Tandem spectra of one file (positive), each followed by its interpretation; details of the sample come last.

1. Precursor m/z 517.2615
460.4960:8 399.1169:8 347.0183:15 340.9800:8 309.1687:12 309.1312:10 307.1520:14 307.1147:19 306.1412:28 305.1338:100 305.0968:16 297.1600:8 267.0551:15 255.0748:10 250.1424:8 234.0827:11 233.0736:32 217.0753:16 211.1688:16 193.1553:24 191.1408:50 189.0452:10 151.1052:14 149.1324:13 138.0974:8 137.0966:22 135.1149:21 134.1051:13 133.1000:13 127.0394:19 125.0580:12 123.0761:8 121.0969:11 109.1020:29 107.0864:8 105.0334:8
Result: Tentative composition C25H41O11+. A better scan would help confirm this. Some main peaks are unassigned, so the spectrum may be mixed. RT = 4.2 min

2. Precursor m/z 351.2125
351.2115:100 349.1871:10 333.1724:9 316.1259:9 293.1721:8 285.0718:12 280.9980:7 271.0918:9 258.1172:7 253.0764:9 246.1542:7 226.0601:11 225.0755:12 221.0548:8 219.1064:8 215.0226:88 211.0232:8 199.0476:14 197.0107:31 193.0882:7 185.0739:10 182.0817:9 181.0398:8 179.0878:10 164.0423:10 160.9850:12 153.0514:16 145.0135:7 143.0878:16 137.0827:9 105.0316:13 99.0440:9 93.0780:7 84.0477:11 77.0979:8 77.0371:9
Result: Tentative composition C18H32NaO5+. The call may need more than this one scan. Some main peaks are unassigned, so the spectrum may be mixed. RT = 4.1 min

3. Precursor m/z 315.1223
261.0790:4 255.1434:5 253.1284:4 252.1091:5 235.1136:5 231.1091:6 225.0932:6 223.0809:8 215.0701:4[C13H11O3+] 211.0773:10 197.0500:12 187.1069:11 184.0025:5 169.0572:5 159.0742:4 158.1084:4 157.0643:5[C11H9O+] 155.0348:8 150.0625:11 149.0620:45 147.0781:8 139.0738:6 138.1024:5 137.0451:5 133.0623:29 129.0019:5 125.0212:5 123.0779:8 111.0782:4 107.0492:100[C7H7O+] 106.0363:21 105.0691:11[C8H9+] 105.0331:51[C7H5O+] 103.0559:5 93.0743:6 91.0521:7
Result: Ion C18H19O5+, likely [M+H]+ of C18H18O5; structure open. RT = 4.3 min

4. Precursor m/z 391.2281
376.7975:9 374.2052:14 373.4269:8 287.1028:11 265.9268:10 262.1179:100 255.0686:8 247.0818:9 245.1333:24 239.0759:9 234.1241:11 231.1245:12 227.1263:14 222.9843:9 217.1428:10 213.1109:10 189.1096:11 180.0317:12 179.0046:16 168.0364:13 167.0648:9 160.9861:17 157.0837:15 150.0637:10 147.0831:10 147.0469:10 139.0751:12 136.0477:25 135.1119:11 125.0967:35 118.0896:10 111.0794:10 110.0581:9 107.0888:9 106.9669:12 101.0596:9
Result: By mass alone: 135.1119 C5H15N2O2+, 101.0596 C5H9O2+. RT = 4.8 min

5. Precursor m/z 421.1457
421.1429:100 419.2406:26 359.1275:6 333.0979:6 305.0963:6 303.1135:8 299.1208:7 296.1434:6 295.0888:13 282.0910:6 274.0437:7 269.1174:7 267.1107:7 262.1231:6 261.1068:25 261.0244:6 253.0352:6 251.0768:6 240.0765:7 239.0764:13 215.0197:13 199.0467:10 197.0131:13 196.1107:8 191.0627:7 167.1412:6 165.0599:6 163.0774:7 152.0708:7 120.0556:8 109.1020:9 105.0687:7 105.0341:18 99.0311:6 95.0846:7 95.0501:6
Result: By mass alone: 152.0708 C8H10NO2+, 95.0846 C7H11+. RT = 4.8 min

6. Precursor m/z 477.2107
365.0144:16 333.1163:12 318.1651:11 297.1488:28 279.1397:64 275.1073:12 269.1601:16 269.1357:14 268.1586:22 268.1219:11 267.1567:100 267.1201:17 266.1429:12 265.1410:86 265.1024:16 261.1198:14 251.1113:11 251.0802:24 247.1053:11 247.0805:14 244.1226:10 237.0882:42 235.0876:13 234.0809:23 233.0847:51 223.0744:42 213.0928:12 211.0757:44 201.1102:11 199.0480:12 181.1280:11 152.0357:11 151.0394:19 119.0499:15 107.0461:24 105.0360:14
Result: The ion is C25H33O9+. A better scan would help confirm this. RT = 4.1 min

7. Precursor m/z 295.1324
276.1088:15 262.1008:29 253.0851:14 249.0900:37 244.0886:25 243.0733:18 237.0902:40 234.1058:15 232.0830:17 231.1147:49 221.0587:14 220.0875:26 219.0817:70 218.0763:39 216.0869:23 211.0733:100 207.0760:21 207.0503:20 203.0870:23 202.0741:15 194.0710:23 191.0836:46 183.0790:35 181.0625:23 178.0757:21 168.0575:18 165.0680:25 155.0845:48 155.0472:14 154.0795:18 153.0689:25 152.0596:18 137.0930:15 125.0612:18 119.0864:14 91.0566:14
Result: Tentative composition C19H19O3+. RT = 4.6 min

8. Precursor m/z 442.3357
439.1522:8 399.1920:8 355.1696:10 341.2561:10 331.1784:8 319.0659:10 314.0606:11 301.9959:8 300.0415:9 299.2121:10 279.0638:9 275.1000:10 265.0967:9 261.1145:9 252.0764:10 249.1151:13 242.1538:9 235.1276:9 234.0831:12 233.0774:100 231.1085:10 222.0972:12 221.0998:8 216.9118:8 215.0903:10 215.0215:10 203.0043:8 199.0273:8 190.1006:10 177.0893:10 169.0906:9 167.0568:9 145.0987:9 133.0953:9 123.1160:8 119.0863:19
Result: By mass alone: 123.1160 C9H15+. RT = 4.7 min

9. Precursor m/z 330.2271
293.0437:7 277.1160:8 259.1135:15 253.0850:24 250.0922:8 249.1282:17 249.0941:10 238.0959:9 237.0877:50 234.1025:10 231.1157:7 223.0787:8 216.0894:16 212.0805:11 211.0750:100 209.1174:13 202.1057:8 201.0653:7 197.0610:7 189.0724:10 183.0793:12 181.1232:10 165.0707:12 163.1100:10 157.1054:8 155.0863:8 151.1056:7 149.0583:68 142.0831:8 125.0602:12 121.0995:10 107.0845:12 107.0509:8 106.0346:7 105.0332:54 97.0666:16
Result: Tentative composition C17H32NO5+. A better scan would help confirm this. Some main peaks are unassigned, so the spectrum may be mixed. RT = 4.6 min

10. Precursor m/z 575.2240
573.3110:3 418.1804:2 366.1360:6 365.1346:21[C20H22NaO5+] 349.1812:2 339.1088:5 338.1083:19 337.1939:5[C26H25+] 337.1605:4[C16H26NaO6+] 337.1037:100[C18H18NaO5+] 335.1830:7 327.1738:2 261.1078:33[C13H18NaO4+] 235.1282:2 233.0755:5 213.0635:2 211.1470:3 95.0460:2 91.0528:2
Result: Tentative composition C31H36NaO9+. RT = 4.8 min

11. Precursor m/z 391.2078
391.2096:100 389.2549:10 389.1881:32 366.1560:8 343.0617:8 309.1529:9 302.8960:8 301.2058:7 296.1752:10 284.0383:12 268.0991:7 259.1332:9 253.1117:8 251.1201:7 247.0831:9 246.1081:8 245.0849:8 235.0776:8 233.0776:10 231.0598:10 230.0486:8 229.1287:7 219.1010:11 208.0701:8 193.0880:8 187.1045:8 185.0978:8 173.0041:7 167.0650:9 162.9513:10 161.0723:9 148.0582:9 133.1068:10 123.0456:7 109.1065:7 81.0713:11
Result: Tentative composition C20H32NaO6+. RT = 4.7 min

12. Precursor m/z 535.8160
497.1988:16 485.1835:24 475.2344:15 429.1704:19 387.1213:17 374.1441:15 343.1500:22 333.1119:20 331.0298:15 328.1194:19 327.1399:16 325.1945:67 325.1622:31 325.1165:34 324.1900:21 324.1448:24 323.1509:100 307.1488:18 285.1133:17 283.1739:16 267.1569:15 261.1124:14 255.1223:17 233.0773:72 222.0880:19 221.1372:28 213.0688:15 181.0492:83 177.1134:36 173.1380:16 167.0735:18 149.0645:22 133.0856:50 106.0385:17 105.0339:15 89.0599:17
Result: By mass alone: 133.0856 C6H13O3+, 89.0599 C4H9O2+. Commonly read as 133.0856 (polyethylene glycol unit), 89.0599 (polyethylene glycol unit), though other structures fit. RT = 4.1 min

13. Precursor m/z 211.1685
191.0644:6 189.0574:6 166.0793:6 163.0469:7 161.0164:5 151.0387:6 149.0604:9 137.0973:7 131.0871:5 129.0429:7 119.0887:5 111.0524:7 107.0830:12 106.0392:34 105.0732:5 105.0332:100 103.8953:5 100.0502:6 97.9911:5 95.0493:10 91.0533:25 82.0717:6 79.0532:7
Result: The ion is C13H23O2+. RT = 4.7 min

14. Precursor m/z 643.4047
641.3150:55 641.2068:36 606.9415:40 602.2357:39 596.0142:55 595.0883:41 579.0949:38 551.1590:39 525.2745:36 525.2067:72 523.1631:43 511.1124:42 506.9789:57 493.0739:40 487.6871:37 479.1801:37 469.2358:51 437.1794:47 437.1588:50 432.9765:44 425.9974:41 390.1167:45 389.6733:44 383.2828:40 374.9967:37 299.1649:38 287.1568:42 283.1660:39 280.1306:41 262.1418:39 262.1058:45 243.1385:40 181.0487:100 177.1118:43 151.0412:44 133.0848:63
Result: Tentative composition C34H59O11+. A better scan would help confirm this. RT = 4.3 min

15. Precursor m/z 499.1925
499.1934:100[C25H32NaO9+ precursor] 483.2309:5 365.0618:5 327.1772:4 295.0678:4 292.1660:5[C17H24O4+•] 290.1476:8[C15H23NaO4+•] 289.1392:16[C15H22NaO4+] 287.0800:5 285.0612:24[C12H13O8+] 268.0545:4 267.0521:8 260.0698:6 256.1045:5 235.0904:5 233.1112:5 233.0798:12[C13H13O4+] 228.0960:5 226.0162:5 215.0202:9 197.0143:6 185.0737:6 160.9976:9 153.0587:8 153.0000:5 152.0418:6 151.0387:47[C8H7O3+] 142.0570:5 140.0481:7 136.0601:6 135.0771:5[C7H12NaO+] 125.0665:5 124.0379:4 116.9976:4 111.0417:5[C4H8NaO2+] 82.0526:5
Result: Ion C25H32NaO9+, likely [M+Na]+ of C25H32O9; structure open. Another ion of the same compound would help confirm this. RT = 4.1 min

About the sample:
Source: Homo sapiens
Instrument: maXis
Study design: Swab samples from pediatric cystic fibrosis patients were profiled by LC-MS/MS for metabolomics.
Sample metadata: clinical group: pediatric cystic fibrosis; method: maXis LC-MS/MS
Project: Pediatric CF samples
Tags: Cystic fibrosis, pediatric
